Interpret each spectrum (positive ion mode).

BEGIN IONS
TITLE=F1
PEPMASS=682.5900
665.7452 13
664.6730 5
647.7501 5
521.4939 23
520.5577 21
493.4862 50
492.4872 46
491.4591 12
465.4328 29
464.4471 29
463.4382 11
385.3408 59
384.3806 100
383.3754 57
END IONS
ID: Tentative composition C41H78NO6+. What was isolated is the M+2 isotope of that ion. Eluted at 1425 s.

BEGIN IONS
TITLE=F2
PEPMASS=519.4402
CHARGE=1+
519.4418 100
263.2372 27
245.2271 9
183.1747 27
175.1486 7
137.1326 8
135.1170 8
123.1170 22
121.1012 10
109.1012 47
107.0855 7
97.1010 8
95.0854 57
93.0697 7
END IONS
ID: Fragments: 263.2372 C18H31O+, 183.1747 C12H23O+, 109.1012 C8H13+, 95.0854 C7H11+. C33H59O4+; most likely C33H60O5 as [M+H-H2O]+. No structure assigned. Class: Glycerolipids. (p = 0.88). Eluted at 1427 s.

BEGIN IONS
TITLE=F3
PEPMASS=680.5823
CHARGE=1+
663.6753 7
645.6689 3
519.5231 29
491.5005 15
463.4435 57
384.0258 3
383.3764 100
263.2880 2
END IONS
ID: Tentative composition C41H78NO6+. This scan alone may not settle the call. Eluted at 1432 s.

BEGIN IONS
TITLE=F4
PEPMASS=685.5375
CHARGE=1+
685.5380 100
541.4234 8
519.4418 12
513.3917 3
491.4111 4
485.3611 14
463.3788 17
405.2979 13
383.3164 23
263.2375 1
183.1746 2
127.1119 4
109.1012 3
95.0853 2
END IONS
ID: Tentative composition C41H74NaO6+. Eluted at 1433 s.

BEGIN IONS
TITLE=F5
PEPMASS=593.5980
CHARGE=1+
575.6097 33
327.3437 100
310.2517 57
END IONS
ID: Tentative composition C38H77N2O2+. Much of the strong signal is not assigned to this ion. Eluted at 1434 s.

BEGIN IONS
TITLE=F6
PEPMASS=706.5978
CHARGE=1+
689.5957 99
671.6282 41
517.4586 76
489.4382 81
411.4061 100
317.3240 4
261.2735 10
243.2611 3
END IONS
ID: Tentative composition C43H80NO6+. (p = 0.64). Eluted at 1438 s.

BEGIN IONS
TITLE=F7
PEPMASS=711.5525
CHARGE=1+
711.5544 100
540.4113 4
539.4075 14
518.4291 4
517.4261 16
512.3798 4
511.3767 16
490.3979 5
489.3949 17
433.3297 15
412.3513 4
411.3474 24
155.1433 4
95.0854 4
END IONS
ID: Tentative composition C43H76NaO6+. Eluted at 1438 s.

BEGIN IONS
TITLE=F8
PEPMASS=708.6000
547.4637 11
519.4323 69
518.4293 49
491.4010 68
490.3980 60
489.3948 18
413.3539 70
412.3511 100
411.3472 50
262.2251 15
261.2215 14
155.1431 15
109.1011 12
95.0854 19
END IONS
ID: Small ions: 155.1431 C10H19O+, 109.1011 C8H13+, 95.0854 C7H11+. Eluted at 1441 s.

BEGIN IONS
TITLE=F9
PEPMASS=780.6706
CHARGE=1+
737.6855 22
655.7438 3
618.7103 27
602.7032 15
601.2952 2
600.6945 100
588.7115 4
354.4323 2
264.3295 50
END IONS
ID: Composition C47H90NO7+; not identified further. This scan alone may not settle the call. Much of the strong signal is not assigned to this ion. Eluted at 1442 s.

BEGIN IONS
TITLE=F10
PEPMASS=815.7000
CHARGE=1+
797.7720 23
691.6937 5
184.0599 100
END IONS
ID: Tentative composition C47H96N2O6P+. Eluted at 1445 s.

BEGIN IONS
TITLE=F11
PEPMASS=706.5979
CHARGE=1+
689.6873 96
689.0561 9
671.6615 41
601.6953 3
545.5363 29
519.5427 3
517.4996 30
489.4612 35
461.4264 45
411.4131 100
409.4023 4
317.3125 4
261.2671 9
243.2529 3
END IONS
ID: Composition C43H80NO6+; not identified further. This scan alone may not settle the call. Much of the strong signal is not assigned to this ion. Eluted at 1447 s.

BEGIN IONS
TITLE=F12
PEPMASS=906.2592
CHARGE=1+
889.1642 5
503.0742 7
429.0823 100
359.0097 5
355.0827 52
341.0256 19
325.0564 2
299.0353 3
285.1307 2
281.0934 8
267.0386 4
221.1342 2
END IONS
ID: Reads as siloxane background ion. (p = 0.95). Eluted at 1448 s.

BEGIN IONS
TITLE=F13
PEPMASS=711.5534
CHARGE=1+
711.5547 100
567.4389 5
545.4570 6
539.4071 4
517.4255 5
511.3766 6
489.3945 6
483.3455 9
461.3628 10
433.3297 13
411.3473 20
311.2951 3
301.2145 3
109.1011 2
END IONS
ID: Tentative composition C43H76NaO6+. Eluted at 1448 s.

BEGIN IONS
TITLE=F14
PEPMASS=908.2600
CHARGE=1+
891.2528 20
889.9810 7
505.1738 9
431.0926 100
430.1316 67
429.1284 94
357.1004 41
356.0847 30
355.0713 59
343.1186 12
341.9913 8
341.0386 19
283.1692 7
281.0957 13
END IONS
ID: Reads as siloxane background ion. This scan alone may not settle the call. (p = 0.93). Eluted at 1450 s.

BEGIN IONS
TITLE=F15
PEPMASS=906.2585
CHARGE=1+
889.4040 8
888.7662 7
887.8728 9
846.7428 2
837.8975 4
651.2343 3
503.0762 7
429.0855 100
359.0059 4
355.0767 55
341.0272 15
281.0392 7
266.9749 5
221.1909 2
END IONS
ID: Reads as siloxane background ion. (p = 0.95). Eluted at 1457 s.

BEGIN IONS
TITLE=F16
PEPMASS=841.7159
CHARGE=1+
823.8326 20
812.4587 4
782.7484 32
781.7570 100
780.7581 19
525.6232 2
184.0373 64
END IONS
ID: Tentative composition C49H98N2O6P+. This scan alone may not settle the call. Eluted at 1458 s.

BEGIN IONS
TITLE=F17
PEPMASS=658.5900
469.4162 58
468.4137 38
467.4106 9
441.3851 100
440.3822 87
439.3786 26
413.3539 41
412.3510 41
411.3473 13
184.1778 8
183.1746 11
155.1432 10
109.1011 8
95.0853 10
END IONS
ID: Tentative composition C39H78NO6+. What was isolated is the M+2 isotope of that ion. Eluted at 1464 s.

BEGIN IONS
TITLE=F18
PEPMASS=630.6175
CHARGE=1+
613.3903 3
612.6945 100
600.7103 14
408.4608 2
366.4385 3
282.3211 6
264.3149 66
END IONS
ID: Composition C42H80NO2+; not identified further. This scan alone may not settle the call. Much of the strong signal is not assigned to this ion. Eluted at 1466 s.

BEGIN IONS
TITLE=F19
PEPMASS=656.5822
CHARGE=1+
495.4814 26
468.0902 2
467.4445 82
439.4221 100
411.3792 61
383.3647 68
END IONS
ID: Tentative composition C39H78NO6+. Eluted at 1468 s.

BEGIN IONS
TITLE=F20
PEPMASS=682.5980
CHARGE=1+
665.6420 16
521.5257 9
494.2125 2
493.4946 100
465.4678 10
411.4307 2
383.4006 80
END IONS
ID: Composition C41H80NO6+; not identified further. This scan alone may not settle the call. Eluted at 1468 s.

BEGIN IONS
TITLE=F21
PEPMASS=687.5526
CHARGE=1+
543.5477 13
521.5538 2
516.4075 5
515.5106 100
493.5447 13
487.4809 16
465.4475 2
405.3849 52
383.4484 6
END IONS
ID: Composition C41H76NaO6+; not identified further. This scan alone may not settle the call. Eluted at 1469 s.

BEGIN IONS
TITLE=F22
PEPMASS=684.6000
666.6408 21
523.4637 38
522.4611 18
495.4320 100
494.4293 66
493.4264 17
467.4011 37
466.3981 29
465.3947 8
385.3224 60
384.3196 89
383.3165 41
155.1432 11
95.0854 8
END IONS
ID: Small ions: 155.1432 C10H19O+, 95.0854 C7H11+. Eluted at 1469 s.

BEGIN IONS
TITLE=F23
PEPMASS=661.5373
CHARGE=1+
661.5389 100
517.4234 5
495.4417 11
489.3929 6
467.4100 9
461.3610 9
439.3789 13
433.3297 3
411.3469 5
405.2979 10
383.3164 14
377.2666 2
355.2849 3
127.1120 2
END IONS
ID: Fragment formulas: 495.4417 C31H59O4+, 467.4100 C29H55O4+, 461.3610 C27H50NaO4+, 439.3789 C27H51O4+, 405.2979 C23H42NaO4+, 383.3164 C23H43O4+. Tentative composition C39H74NaO6+. Eluted at 1473 s.

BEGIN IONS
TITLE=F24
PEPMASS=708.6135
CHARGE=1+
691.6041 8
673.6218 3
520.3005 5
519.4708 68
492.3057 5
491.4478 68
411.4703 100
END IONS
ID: Composition C43H82NO6+; not identified further. This scan alone may not settle the call. Much of the strong signal is not assigned to this ion. Eluted at 1474 s.

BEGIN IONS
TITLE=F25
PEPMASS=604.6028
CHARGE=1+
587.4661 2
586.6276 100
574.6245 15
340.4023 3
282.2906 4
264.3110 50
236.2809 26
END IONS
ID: Tentative composition C40H78NO2+. This scan alone may not settle the call. Much of the strong signal is not assigned to this ion. Eluted at 1475 s.

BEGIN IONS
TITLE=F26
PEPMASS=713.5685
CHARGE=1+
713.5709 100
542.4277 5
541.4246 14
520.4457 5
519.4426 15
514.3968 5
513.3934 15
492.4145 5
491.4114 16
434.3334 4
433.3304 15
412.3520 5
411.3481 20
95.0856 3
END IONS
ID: Fragments: 491.4114 C31H55O4+, 411.3481 C25H47O4+. Tentative composition C43H78NaO6+. Eluted at 1475 s.

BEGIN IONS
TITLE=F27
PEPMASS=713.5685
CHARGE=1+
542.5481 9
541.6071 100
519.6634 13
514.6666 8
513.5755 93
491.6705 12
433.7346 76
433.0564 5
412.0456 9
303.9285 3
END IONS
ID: Composition C43H78NaO6+; not identified further. This scan alone may not settle the call. Much of the strong signal is not assigned to this ion. Eluted at 1475 s.

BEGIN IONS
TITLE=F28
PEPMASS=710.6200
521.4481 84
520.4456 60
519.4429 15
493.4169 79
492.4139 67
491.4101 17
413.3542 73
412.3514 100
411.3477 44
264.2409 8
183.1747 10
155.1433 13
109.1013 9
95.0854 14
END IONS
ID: Small ions: 155.1433 C10H19O+, 109.1013 C8H13+, 95.0854 C7H11+. Eluted at 1477 s.

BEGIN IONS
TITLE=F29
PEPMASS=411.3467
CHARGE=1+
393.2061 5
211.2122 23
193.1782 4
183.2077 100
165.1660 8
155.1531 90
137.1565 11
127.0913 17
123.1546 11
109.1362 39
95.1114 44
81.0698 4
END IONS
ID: Composition C25H47O4+; not identified further. This scan alone may not settle the call. Eluted at 1480 s.

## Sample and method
Species: Homo sapiens
Mass spectrometer: LTQ Velos ETD
Study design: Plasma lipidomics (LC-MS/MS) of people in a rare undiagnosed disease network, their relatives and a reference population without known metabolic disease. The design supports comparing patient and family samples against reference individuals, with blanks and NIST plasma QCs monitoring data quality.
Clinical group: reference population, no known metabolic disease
Method: LC-MS/MS lipidomics positive mode
Material: blood plasma
Project: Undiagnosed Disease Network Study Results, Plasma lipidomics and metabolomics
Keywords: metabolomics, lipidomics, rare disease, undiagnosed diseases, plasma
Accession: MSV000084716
